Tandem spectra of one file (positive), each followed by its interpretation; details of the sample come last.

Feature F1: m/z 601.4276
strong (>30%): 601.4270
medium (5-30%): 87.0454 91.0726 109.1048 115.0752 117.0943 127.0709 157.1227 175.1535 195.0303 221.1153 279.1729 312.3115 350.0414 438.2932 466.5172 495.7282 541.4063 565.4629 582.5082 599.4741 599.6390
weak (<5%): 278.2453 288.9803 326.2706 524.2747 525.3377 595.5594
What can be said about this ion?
Precursor loses C2H4O2 to 541.4063. Small ions: 87.0454 C4H7O2+. No formula scored well. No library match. tR 8.1 min.

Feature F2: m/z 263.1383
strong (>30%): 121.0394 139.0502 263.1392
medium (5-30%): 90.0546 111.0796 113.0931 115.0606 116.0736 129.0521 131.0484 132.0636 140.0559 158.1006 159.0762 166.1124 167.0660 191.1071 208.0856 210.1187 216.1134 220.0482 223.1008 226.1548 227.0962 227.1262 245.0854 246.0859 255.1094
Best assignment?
Best ion formula, uncertain: C14H19N2O3+. tR 2.2 min.

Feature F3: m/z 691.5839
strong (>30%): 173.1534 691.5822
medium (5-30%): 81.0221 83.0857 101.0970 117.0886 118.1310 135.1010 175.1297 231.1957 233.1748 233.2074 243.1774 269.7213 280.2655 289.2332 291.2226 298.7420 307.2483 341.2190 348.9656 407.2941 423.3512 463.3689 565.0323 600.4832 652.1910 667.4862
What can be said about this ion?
Small ions: 135.1010 C6H15O3+, 83.0857 C6H11+. No formula scored well. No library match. tR 9.7 min.

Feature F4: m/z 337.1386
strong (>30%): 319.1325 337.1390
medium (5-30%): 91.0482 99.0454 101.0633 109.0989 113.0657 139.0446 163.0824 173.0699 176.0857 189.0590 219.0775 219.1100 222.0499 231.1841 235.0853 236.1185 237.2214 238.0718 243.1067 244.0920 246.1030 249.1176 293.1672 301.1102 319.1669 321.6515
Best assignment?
Best ion formula, uncertain: C16H21N2O6+. The call may need more than this one scan. tR 2.1 min.

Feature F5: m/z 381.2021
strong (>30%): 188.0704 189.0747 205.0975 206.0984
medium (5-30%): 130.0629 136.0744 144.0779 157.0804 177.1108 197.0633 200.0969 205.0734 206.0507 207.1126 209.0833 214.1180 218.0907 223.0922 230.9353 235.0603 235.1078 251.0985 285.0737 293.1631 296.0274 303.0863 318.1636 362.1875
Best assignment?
Tentative formulas, best first: C19H29N2O6+ (score 0.12, explains 76%). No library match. tR 1.1 min.

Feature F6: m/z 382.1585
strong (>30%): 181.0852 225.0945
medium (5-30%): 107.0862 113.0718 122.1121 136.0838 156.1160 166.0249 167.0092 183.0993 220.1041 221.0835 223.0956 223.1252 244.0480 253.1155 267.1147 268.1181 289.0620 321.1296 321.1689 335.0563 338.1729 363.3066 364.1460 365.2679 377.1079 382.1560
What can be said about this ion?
Precursor loses H2O to 364.1460, C5H7NO3 to 253.1155, C6H10O5 to 220.1041. Small ions: 113.0718 C5H9N2O+, 107.0862 C8H11+. Tentative formulas, best first: C17H24N3O7+ (score 0.11, explains 78%). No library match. tR 1.5 min.

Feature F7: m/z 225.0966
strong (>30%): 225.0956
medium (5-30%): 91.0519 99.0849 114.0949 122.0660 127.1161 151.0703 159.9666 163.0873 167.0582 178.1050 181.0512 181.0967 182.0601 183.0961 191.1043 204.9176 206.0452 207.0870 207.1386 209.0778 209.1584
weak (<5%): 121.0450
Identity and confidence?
Best ion formula, uncertain: C7H14N4NaO3+. Another ion of the same compound would help confirm this. tR 1.3 min.

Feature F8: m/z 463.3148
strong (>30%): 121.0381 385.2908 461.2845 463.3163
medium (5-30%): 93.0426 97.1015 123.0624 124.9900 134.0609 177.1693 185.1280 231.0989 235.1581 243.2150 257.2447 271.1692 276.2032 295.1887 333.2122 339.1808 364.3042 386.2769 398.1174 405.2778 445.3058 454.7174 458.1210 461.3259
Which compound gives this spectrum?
Precursor loses H2O to 445.3058. Small ions: 97.1015 C7H13+. No formula scored well. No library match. tR 6.2 min.

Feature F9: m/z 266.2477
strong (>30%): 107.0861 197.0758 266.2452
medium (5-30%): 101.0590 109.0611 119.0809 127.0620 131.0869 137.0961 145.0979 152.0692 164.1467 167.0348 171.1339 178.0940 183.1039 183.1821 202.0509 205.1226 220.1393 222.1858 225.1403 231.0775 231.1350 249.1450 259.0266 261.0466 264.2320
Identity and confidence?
Best ion formula, uncertain: C17H32NO+. Some main peaks are unassigned, so the spectrum may be mixed. tR 4.6 min.

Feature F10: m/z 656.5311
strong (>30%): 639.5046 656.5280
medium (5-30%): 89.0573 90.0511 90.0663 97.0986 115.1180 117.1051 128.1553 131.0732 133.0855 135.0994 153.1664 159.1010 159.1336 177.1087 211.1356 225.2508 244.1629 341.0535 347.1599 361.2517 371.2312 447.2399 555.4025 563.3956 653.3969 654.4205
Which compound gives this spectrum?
Precursor loses NH3 to 639.5046. No formula scored well. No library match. tR 7.9 min.

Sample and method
Organism or sample type: Homo sapiens
MS platform: maXis
Preparation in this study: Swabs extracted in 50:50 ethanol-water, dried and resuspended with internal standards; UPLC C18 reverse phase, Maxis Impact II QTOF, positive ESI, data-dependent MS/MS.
Clinical group: healthy
Time: Week 8
Method: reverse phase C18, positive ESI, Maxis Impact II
Material: skin swab, lower back
Title: Lululemon clothes study
